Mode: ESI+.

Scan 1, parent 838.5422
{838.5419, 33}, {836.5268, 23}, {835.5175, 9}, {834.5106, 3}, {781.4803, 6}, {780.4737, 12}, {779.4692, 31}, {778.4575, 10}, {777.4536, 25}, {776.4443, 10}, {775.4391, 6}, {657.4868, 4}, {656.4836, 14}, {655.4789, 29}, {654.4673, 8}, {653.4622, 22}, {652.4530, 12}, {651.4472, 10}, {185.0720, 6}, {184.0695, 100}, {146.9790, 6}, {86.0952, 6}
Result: Losses from the precursor: C3H9N to 779.4692. By mass alone: 86.0952 C5H12N+. Observed at 499 s.

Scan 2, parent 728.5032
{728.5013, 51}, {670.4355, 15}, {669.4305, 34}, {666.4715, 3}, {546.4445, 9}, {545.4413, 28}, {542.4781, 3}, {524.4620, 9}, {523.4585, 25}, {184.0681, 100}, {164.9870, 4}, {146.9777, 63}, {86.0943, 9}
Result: Losses from the precursor: C3H9N to 669.4305. By mass alone: 86.0943 C5H12N+. Observed at 545 s.

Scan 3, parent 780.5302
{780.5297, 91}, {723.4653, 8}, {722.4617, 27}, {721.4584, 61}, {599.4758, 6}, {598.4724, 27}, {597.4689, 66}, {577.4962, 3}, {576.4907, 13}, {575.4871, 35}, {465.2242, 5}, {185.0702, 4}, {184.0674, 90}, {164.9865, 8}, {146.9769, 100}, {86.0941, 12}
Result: Losses from the precursor: C3H9N to 721.4584. By mass alone: 86.0941 C5H12N+. Observed at 570 s.

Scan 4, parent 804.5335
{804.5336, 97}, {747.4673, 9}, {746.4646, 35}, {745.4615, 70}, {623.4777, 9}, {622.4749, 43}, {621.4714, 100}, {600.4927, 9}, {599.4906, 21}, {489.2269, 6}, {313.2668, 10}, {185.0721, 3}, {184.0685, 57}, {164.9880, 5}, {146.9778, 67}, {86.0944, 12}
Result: Losses from the precursor: C3H9N to 745.4615. By mass alone: 86.0944 C5H12N+. Observed at 539 s.

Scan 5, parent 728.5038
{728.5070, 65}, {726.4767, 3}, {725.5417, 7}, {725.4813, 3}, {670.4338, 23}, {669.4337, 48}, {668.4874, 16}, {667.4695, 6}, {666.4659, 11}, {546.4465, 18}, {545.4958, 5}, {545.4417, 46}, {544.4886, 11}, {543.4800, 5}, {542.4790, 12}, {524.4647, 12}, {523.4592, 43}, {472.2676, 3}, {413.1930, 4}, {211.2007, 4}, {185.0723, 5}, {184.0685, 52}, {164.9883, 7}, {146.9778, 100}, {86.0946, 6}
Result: Losses from the precursor: C3H9N to 669.4337, C2H4O2 to 668.4874. By mass alone: 86.0946 C5H12N+. Observed at 537 s.

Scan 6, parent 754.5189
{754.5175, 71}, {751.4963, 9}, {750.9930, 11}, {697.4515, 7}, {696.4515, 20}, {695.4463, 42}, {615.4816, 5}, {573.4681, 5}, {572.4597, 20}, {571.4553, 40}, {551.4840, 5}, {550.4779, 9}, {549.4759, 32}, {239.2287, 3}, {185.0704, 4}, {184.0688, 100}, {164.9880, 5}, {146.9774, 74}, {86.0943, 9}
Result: Losses from the precursor: C3H9N to 695.4463. By mass alone: 86.0943 C5H12N+. Observed at 545 s.

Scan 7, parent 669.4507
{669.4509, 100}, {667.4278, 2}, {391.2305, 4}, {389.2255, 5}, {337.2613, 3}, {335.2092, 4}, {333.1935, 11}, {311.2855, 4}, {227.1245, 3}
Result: Formula candidates: C37H66O8P+, score 0.10. Observed at 576 s.

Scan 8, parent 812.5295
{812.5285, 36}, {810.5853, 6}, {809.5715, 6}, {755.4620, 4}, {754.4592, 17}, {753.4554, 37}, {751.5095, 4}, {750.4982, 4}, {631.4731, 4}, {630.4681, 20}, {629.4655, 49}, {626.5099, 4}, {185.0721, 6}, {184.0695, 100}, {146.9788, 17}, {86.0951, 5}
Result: Ion formula probably C42H80NNaO10P+. Observed at 500 s.
Peak formulas, by exact mass: 812.5285 precursor | 753.4554 C39H71NaO10P+ (loss of C3H9N) | 86.0951 C5H12N+

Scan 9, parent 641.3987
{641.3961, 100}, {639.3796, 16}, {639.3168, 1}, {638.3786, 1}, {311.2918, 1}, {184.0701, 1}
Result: Ion formula probably C36H58NaO8+. This scan alone may not settle the call. Observed at 504 s.

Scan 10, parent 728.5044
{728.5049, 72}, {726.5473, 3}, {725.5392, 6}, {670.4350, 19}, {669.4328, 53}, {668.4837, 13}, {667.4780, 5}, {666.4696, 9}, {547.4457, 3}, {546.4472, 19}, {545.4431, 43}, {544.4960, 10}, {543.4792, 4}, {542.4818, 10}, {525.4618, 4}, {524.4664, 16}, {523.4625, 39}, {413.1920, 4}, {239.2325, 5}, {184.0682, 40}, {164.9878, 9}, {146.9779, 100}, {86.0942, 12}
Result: Losses from the precursor: C3H9N to 669.4328, C2H4O2 to 668.4837. By mass alone: 86.0942 C5H12N+. Observed at 538 s.

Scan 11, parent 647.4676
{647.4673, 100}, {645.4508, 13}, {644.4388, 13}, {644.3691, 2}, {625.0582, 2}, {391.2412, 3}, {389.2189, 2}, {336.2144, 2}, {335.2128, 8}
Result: Ion formula probably C32H69N2NaO7P+. Another ion of the same compound would help confirm this. Observed at 573 s.

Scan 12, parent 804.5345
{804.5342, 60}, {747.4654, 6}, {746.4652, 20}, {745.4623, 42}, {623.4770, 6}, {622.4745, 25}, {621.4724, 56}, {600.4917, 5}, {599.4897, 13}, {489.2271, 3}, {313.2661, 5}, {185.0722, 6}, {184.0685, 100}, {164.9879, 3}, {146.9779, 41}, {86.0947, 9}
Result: Losses from the precursor: C3H9N to 745.4623. By mass alone: 86.0947 C5H12N+. Observed at 536 s.

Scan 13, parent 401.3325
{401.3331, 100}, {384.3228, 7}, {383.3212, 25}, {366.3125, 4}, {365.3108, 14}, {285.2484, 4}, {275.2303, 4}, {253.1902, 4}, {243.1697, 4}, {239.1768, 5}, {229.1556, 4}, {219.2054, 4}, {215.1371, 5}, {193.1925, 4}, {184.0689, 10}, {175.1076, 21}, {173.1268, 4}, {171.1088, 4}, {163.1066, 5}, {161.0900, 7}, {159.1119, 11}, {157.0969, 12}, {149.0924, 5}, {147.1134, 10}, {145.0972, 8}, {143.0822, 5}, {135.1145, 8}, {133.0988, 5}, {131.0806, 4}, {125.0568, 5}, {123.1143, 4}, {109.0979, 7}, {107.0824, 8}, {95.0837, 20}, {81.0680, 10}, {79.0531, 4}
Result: Losses from the precursor: H2O to 383.3212, 2 H2O to 365.3108. Formula candidates: C22H45N2O4+, score 0.46. Observed at 531 s.

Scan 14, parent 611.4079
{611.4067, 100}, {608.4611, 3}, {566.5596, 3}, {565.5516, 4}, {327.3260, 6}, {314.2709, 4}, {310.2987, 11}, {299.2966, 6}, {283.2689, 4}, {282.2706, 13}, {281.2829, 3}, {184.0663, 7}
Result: Ion formula probably C33H60N2O6P+. This scan alone may not settle the call. Observed at 581 s.

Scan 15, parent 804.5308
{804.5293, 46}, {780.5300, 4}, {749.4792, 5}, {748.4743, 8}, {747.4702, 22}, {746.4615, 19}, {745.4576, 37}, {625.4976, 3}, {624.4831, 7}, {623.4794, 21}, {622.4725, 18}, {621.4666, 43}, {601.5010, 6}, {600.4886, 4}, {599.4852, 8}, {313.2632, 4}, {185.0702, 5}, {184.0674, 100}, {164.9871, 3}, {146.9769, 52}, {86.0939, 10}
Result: Losses from the precursor: C3H9N to 745.4576. By mass alone: 86.0939 C5H12N+. Observed at 571 s.

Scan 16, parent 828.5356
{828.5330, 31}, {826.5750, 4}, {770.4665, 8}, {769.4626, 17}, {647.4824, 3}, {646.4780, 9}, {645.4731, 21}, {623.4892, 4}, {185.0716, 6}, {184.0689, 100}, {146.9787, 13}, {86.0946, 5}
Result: Ion formula probably C46H80NNaO8P+. Observed at 517 s.
Peak formulas, by exact mass: 86.0946 C5H12N+

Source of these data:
Source: Mus musculus
Mass spectrometer: impact
Preparation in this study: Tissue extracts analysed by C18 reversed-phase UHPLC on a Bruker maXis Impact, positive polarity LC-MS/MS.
Treatment: Candida colonization
Material: uterus
Method: C18 RP-UHPLC positive maXis Impact
MassIVE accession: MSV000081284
